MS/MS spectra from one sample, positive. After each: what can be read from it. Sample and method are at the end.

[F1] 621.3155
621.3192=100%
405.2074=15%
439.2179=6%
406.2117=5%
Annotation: Ion C27H46N6NaO9+, likely [M+Na]+ of C27H46N6O9; structure open. This scan alone may not settle the call. Confidence 0.75. RT 5.6 min.
Possible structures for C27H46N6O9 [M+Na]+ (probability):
O=C1C=CC(=O)N(O)CCCCCNC(=O)CCC(=O)N(O)CCCCCNC(=O)CCC(=O)N(O)CCCCCN1 (in silico): 0.13
not listed: 0.87

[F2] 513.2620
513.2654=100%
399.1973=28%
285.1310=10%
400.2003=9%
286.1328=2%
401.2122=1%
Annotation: Ranked ion formulas (unconfirmed): C33H37O5+ (100% of fragment height). RT 7.2 min.

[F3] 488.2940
488.2968=100% = C26H43NNaO6+ precursor
470.2857=12% = C26H41NNaO5+ loss of H2O
413.2652=10% = C24H38NaO4+ loss of C2H5NO2
471.2885=5%
414.2687=3%
Annotation: [M+Na]+ of C26H43NO6; probably glycocholic acid, CC(CCC(=O)NCC(=O)O)C1CCC2C3C(O)CC4CC(O)CCC4(C)C3CC(O)C12C or a near isomer. Class: Steroids and steroid derivatives. Confidence 0.81. RT 10.0 min.
Possible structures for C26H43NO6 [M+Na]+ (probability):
glycocholic acid, CC(CCC(=O)NCC(=O)O)C1CCC2C3C(O)CC4CC(O)CCC4(C)C3CC(O)C12C: 0.39
CC(CCC(=O)NCC(=O)O)C1CCC2C3CC(O)C4CC(O)CCC4(C)C3CC(O)C12C: 0.11
CC(CCC(=O)NCC(=O)O)C1CCC2C3(O)CCC4CC(O)CCC4(C)C3CC(O)C12C: 0.05
not listed: 0.45

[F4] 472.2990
472.3023=100% = C26H43NNaO5+ precursor
397.2708=12% = C24H38NaO3+ loss of C2H5NO2
454.2907=11% = C26H41NNaO4+ loss of H2O
455.2955=3%
398.2726=3%
456.2955=1%
Annotation: Tentatively glycodeoxycholic acid, CC(CCC(=O)NCC(=O)O)C1CCC2C3CCC4CC(O)CCC4(C)C3CC(O)C12C (C26H43NO5, [M+Na]+). Class: Steroids and steroid derivatives. Confidence 0.68. RT 10.7 min.
Possible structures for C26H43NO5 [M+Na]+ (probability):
glycodeoxycholic acid, CC(CCC(=O)NCC(=O)O)C1CCC2C3CCC4CC(O)CCC4(C)C3CC(O)C12C: 0.68
Glycoursodeoxycholic acid, CC(CCC(=O)NCC(=O)O)C1CCC2C3C(O)CC4CC(O)CCC4(C)C3CCC12C: 0.04
Glycohyodeoxycholic acid, CC(CCC(=O)NCC(=O)O)C1CCC2C3CC(O)C4CC(O)CCC4(C)C3CCC12C: 0.04
not listed: 0.24

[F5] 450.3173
339.2673=100% = C24H35O+ loss of C2H9NO4
321.2576=77% = C24H33+ loss of C2H11NO5
414.2999=63% = C26H40NO3+ loss of 2 H2O
215.1796=46% = C16H23+
229.1588=39% = C16H21O+
211.1492=36% = C16H19+
225.1650=25% = C17H21+
201.1646=24% = C15H21+
257.1892=24% = C18H25O+ loss of C8H19NO4
229.1951=23% = C17H25+
159.1187=23% = C12H15+
340.2723=22%
161.1341=21% = C12H17+
322.2598=21%
227.1799=21% = C17H23+
415.3026=21%
158.0830=19% = C7H12NO3+ (*C(C)CCC(=O)NCC(=O)O)
187.1483=19% = C14H19+
175.1490=18% = C13H19+
213.1642=18% = C16H21+
149.1339=17% = C11H17+
217.1588=17% = C15H21O+
Annotation: Likely Glycoursodeoxycholic acid, CC(CCC(=O)NCC(=O)O)C1CCC2C3C(O)CC4CC(O)CCC4(C)C3CCC12C (C26H43NO5, [M+H]+). Class: Steroids and steroid derivatives. Confidence 0.80. RT 10.8 min.
Possible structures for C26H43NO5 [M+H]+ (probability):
Glycoursodeoxycholic acid, CC(CCC(=O)NCC(=O)O)C1CCC2C3C(O)CC4CC(O)CCC4(C)C3CCC12C: 0.80
glycodeoxycholic acid, CC(CCC(=O)NCC(=O)O)C1CCC2C3CCC4CC(O)CCC4(C)C3CC(O)C12C: 0.03
not listed: 0.17

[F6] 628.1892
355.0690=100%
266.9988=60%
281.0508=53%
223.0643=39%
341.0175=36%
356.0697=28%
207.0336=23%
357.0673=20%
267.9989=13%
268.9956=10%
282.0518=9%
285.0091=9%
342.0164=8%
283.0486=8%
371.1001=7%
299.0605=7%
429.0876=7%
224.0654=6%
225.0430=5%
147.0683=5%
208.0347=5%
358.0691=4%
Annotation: Not annotated. RT 12.6 min.

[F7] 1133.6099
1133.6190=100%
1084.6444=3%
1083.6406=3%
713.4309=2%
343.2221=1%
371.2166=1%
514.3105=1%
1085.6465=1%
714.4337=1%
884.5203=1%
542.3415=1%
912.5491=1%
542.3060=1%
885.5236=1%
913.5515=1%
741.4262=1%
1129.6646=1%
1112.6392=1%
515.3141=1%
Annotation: Ion formula C54H90N6NaO18+; adduct and structure open. Another ion of the same compound would help confirm this. Confidence 0.97. RT 13.1 min.

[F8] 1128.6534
1083.6414=100% = C53H91N6O17+ loss of CH3NO
1084.6448=62% = C52H90N7O17+ loss of C2H4O
713.4315=53%
371.2169=34%
514.3110=32%
884.5208=31%
343.2223=31%
714.4348=23%
542.3422=21%
1085.6481=18%
1111.6376=17% = C54H91N6O18+ loss of NH3
912.5502=17%
542.3065=17%
741.4269=16%
885.5240=15%
1112.6394=14% = C53H90N7O18+ loss of CH4
1128.6626=13% = C54H94N7O18+ precursor
570.3375=12%
913.5526=10%
372.2196=8%
742.4301=8%
515.3146=7%
Annotation: Tentatively valinomycin, CC1OC(=O)C(C(C)C)N=C(O)C(C(C)C)OC(=O)C(C(C)C)N=C(O)C(C)OC(=O)C(C(C)C)N=C(O)C(C(C)C)OC(=O)C(C(C)C)N=C(O)C(C)OC(=O)C(C(C)C)N=C(O)C(C(C)C)OC(=O)C(C(C)C)N=C1O (C54H90N6O18, [M+NH4]+). Class: Carboxylic acids and derivatives. Confidence 0.57. RT 13.1 min.
Possible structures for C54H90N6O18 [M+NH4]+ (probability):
valinomycin, CC1OC(=O)C(C(C)C)N=C(O)C(C(C)C)OC(=O)C(C(C)C)N=C(O)C(C)OC(=O)C(C(C)C)N=C(O)C(C(C)C)OC(=O)C(C(C)C)N=C(O)C(C)OC(=O)C(C(C)C)N=C(O)C(C(C)C)OC(=O)C(C(C)C)N=C1O: 0.57
CC1OC(=O)C(C(C)C)NC(=O)C(C(C)C)NC(=O)C(C(C)C)OC(=O)C(C)OC(=O)C(C(C)C)NC(=O)C(C(C)C)OC(=O)C(C(C)C)NC(=O)C(C)OC(=O)C(C(C)C)NC(=O)C(C(C)C)OC(=O)C(C(C)C)NC1=O: 0.38
not listed: 0.05

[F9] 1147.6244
1147.6338=100% = C55H92N6NaO18+ precursor
1097.6554=4%
1098.6594=4% = C54H92N5O18+ loss of CNNa
1099.6632=2%
727.4460=2%
371.2164=2%
713.4323=2%
343.2221=2%
728.4503=2%
926.5651=1%
714.4390=1%
1100.6637=1%
898.5358=1%
1125.6566=1%
357.2371=1%
899.5382=1%
756.4424=1%
514.3096=1%
556.3581=1%
1143.6781=1%
226.9532=1%
515.3142=1%
Annotation: Ion C55H92N6NaO18+, likely [M+Na]+ of C55H92N6O18; structure open. Another ion of the same compound would help confirm this. Confidence 0.70. RT 13.2 min.

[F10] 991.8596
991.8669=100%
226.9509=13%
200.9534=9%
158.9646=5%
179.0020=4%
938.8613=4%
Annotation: Likely siloxane background ion. This scan alone may not settle the call. Confidence 0.93. RT 13.7 min.

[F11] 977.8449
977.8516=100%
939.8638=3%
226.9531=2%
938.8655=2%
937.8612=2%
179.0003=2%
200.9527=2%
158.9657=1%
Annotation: Likely siloxane background ion. This scan alone may not settle the call. Confidence 0.92. RT 13.9 min.

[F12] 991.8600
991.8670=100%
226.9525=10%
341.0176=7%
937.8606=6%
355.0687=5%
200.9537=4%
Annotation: Likely siloxane background ion. Confidence 0.95. RT 14.2 min.

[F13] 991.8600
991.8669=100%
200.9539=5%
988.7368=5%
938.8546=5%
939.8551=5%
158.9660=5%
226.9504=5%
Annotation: Likely siloxane background ion. This scan alone may not settle the call. Confidence 0.92. RT 14.8 min.

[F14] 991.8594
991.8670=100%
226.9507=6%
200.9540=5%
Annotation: Likely siloxane background ion. This scan alone may not settle the call. Confidence 0.93. RT 15.0 min.

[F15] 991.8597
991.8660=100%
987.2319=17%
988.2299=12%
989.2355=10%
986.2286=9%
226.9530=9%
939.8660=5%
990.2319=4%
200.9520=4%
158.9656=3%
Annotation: Likely siloxane background ion. This scan alone may not settle the call. Confidence 0.90. RT 15.3 min.

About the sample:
Sample origin: Streptomyces
Acquired on: Bruker maXis ESI Quadrupole TOF
Medium: YPM agar
Extract: methanol, solid phase extraction
Material: agar culture extract
Tags: Streptomyces, Insect-associated
